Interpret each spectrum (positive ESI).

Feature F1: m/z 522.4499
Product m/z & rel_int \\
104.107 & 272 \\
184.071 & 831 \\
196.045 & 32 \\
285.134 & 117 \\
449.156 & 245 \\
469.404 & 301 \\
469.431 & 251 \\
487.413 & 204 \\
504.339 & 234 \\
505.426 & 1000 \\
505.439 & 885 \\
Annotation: Neutral losses: NH3 to 505.426, H2O + NH3 to 487.413. Fragments with one fitting formula: 104.107 C5H14NO+. RT 3.0 min.

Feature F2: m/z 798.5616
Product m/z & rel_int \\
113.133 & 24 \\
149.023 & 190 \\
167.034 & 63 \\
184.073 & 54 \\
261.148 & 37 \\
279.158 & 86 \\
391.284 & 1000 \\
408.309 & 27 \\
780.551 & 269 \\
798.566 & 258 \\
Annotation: Ion C44H81NO9P+, likely [M+H]+ of C44H80NO9P; structure open. This scan alone may not settle the call. RT 4.1 min.
Peaks:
m/z 149.023 C8H5O3+
m/z 167.034 C8H7O4+
m/z 184.073 C5H15NO4P+
m/z 279.158 C16H23O4+
m/z 391.284 C24H39O4+
m/z 780.551 C44H79NO8P+ (loss of H2O)
m/z 798.566 C44H81NO9P+ (precursor)

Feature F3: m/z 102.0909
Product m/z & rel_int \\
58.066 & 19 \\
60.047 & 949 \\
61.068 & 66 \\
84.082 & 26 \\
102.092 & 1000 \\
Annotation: Tentative composition C5H12NO+. RT 14.7 min.

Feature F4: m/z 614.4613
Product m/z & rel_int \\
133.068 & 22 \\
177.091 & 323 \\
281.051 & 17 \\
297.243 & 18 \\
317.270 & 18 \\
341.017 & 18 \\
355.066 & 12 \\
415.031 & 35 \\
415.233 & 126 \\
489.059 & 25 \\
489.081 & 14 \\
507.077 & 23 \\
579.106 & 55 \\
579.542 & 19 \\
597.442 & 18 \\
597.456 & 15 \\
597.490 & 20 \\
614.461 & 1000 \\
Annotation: Tentative formulas, best first: C34H64NO8+ 0.19. RT 4.0 min.

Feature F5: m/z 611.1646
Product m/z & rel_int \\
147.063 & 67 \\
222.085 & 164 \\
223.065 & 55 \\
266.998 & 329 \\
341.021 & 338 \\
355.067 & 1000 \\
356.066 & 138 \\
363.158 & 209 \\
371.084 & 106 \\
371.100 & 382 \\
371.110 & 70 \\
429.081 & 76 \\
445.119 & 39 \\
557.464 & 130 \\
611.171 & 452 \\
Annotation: Reads as siloxane background ion. RT 4.0 min.

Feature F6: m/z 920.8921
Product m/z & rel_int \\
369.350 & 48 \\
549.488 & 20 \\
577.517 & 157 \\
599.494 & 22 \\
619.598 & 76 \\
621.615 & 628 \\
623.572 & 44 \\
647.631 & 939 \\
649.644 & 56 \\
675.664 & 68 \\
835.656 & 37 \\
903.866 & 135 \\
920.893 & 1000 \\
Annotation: Neutral losses: NH3 to 903.866. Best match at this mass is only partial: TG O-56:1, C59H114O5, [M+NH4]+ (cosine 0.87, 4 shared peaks). RT 11.8 min.

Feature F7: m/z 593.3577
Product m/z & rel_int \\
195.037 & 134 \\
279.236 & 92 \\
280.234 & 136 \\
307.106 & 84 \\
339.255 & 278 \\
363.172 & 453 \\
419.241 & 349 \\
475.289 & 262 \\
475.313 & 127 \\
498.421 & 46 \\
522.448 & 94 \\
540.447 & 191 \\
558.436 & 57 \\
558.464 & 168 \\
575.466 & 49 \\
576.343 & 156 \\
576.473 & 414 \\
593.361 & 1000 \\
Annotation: No confident match or formula. RT 3.3 min.

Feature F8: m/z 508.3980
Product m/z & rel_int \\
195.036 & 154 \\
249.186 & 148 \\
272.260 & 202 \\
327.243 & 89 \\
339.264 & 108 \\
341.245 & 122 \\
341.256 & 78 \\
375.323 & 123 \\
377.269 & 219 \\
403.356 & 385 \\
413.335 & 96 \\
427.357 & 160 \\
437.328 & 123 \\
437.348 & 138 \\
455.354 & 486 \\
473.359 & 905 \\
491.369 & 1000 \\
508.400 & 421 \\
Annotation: Ion formula C30H54NO5+; adduct and structure open. RT 1.1 min.

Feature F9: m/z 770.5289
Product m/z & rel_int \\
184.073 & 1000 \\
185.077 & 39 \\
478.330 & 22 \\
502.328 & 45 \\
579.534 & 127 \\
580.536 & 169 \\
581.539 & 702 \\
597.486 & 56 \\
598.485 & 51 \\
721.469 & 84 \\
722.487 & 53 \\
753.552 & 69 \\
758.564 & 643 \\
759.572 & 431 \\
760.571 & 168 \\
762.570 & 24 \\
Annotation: Likely the lipid PC 34:4;O (C42H76NO9P, [M+H]+). RT 6.4 min.
Peaks:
m/z 184.073 C5H15NO4P+
m/z 502.328 C26H49NO6P+
m/z 579.534 C37H71O4+

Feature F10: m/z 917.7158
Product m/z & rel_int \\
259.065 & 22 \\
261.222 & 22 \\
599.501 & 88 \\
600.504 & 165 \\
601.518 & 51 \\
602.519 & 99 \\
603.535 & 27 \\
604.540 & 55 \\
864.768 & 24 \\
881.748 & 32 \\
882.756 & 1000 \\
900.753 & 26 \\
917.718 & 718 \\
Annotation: Ion formula C57H98NaO7+; adduct and structure open. Another ion of the same compound would help confirm this. RT 9.3 min.

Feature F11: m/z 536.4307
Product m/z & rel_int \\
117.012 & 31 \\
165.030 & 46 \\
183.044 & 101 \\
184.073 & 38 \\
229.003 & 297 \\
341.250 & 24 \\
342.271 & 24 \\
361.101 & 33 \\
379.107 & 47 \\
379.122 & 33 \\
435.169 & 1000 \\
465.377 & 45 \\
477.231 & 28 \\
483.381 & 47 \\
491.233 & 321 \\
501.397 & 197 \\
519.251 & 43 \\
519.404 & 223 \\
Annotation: Neutral losses: NH3 to 519.404, H2O + NH3 to 501.397. RT 2.0 min.

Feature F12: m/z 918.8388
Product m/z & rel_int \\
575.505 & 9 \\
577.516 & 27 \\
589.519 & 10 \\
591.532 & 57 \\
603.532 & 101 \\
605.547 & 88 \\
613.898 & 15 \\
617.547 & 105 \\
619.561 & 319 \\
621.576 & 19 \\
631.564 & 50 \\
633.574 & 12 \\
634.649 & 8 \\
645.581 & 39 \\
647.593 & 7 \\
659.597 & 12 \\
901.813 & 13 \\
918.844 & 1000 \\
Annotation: Ion formula C58H112NO6+; adduct and structure open. RT 11.0 min.
Peaks:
m/z 577.516 C37H69O4+
m/z 591.532 C38H71O4+
m/z 603.532 C39H71O4+
m/z 605.547 C39H73O4+
m/z 617.547 C40H73O4+
m/z 631.564 C41H75O4+
m/z 645.581 C42H77O4+
m/z 918.844 C58H112NO6+ (precursor)

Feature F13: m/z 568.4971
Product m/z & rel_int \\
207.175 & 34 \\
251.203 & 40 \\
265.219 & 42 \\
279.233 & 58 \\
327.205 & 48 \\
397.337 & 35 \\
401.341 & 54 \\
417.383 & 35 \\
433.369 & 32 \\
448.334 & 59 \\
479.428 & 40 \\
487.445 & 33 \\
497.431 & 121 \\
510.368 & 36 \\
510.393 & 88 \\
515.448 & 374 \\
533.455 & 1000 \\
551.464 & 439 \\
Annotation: Tentative composition C34H66NO5+. RT 3.0 min.
Peaks:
m/z 279.233 C18H31O2+
m/z 515.448 C34H59O3+ (loss of 2 H2O + NH3)
m/z 533.455 C34H61O4+ (loss of H2O + NH3)
m/z 551.464 C34H63O5+ (loss of NH3)

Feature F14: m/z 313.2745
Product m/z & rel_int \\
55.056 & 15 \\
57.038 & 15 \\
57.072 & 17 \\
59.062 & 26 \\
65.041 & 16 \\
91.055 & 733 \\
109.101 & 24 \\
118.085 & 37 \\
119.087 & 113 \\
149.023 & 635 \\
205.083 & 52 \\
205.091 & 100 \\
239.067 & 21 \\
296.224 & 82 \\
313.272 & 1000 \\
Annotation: Tentative composition C19H37O3+. Possibly formed in the source. RT 2.8 min.
Peaks:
m/z 91.055 C7H7+
m/z 119.087 C9H11+
m/z 313.272 C19H37O3+ (precursor)

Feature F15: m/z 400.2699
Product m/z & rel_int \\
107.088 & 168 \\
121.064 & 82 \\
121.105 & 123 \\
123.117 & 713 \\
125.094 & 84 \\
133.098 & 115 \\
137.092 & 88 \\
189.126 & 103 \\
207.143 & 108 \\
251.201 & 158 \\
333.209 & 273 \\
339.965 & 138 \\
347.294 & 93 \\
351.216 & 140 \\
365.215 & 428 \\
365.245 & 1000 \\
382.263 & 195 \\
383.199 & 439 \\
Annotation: Neutral losses: H2O to 382.263. Fragments with one fitting formula: 123.117 C9H15+. RT 0.6 min.

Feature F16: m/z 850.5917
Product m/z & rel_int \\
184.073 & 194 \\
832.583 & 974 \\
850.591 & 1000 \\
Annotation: A weak lead: PC 40:6;O, C48H84NO9P, [M+H]+. RT 5.3 min.
Peaks:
m/z 184.073 C5H15NO4P+
m/z 832.583 C48H83NO8P+ (loss of H2O)
m/z 850.591 C48H85NO9P+ (precursor)

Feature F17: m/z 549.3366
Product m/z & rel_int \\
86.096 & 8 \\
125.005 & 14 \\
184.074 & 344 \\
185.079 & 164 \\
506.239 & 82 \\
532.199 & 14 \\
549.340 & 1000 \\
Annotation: Tentative composition C27H51NO8P+. The selected precursor is its M+1 isotope peak. RT 1.4 min.

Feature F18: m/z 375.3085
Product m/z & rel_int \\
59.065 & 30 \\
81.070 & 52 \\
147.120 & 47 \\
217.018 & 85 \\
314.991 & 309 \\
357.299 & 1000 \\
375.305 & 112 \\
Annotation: Ion C21H43O5+, likely [M+H]+ of C21H42O5; structure open. This scan alone may not settle the call. RT 2.6 min.
Peaks:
m/z 81.070 C6H9+
m/z 357.299 C21H41O4+ (loss of H2O)
Structure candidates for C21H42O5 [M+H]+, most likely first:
[3-hydroxy-2,2-bis(hydroxymethyl)propyl] hexadecanoate, CCCCCCCCCCCCCCCC(=O)OCC(CO)(CO)CO (16%)
none of these (84%)

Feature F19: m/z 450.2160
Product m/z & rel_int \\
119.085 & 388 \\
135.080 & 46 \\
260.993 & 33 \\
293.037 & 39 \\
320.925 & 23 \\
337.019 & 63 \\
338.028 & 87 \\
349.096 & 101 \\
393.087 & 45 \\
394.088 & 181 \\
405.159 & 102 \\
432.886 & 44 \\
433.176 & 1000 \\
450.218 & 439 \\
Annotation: Neutral losses: C2H7N to 405.159. Tentative formulas, best first: C29H28N3O2+ 0.28. RT 1.0 min.

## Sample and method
Method: positive mode
Run type: pooled QC
Study: Metabolomics Workbench ST000695 - GNPS - Pilot metabolomics study of aromatase inhibitor associated arthralgias
MassIVE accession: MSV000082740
